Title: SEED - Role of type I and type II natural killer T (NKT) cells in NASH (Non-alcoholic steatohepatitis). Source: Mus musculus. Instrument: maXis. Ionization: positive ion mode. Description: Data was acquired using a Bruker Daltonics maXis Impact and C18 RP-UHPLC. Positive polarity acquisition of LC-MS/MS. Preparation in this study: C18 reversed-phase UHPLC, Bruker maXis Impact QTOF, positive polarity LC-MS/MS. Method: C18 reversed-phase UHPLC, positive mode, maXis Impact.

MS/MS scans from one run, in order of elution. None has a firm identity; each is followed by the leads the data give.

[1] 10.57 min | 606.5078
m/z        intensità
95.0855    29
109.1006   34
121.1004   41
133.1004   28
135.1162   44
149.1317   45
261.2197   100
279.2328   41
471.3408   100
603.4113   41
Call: Best ion formula, uncertain: C37H68NO5+.
Fragment ions: 95.0855 = C7H11+; 109.1006 = C8H13+; 121.1004 = C9H13+; 133.1004 = C10H13+; 135.1162 = C10H15+; 149.1317 = C11H17+; 261.2197 = C18H29O+; 279.2328 = C18H31O2+

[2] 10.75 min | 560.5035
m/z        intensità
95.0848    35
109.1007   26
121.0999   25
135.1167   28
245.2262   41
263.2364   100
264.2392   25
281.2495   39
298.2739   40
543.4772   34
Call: Best ion formula, uncertain: C36H66NO3+. This spectrum alone may not be enough to confirm it.
Fragment ions: 95.0848 = C7H11+; 109.1007 = C8H13+; 121.0999 = C9H13+; 135.1167 = C10H15+; 245.2262 = C18H29+; 263.2364 = C18H31O+; 281.2495 = C18H33O2+; 298.2739 = C18H36NO2+; 543.4772 = C36H63O3+ loss of NH3

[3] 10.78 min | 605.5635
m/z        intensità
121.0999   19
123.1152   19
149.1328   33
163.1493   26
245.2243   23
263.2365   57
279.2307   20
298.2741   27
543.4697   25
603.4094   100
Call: Low-mass fragments fit 163.1493 C12H19+, 149.1328 C11H17+. No formula scored well. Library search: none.

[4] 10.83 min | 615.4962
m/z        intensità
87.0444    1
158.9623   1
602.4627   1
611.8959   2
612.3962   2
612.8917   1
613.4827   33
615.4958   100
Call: Tentative formulas, best first: C39H67O5+, score 0.20. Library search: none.

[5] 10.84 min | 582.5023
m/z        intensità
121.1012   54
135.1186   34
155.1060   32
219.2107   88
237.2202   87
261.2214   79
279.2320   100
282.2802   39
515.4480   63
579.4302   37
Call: Low-mass fragments fit 121.1012 C9H13+. No formula scored well. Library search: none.

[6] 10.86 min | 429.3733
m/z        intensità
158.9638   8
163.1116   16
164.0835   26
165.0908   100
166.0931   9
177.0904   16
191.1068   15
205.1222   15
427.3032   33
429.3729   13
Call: C29H49O2+; most likely C29H48O2 as [M+H]+. No structure assigned.
Fragment ions: 163.1116 = C11H15O+; 165.0908 = C10H13O2+; 177.0904 = C11H13O2+; 191.1068 = C12H15O2+; 205.1222 = C13H17O2+; 429.3729 = C29H49O2+ (precursor)
Structure candidates for C29H48O2 [M+H]+, most likely first: C=C(C)CCCC(C)CCCC(C)CCCC1(C)CCc2c(C)c(O)c(C)c(C)c2O1 0.30; C=C(C)C(CCC(C)CCCC(C)C)CCC1(C)CCc2c(C)c(O)c(C)c(C)c2O1 0.03; other 0.67

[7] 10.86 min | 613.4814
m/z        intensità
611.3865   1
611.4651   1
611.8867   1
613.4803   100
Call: Composition C37H66NaO5+; not identified further. Another ion of the same compound would help confirm this.

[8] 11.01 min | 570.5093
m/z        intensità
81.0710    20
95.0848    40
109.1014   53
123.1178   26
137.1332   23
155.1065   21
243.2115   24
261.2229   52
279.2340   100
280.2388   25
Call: Tentative formulas, best first: C34H68NO5+, score 0.77. Top candidate: [M+NH4]+ of C34H64O5. Assuming C34H68NO5+: main product ions: 279.2340 C18H31O2+, 261.2229 C18H29O+, 243.2115 C18H27+, 155.1065 C9H15O2+, 137.1332 C10H17+, 123.1178 C9H15+, 109.1014 C8H13+, 95.0848 C7H11+, 81.0710 C6H9+. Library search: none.
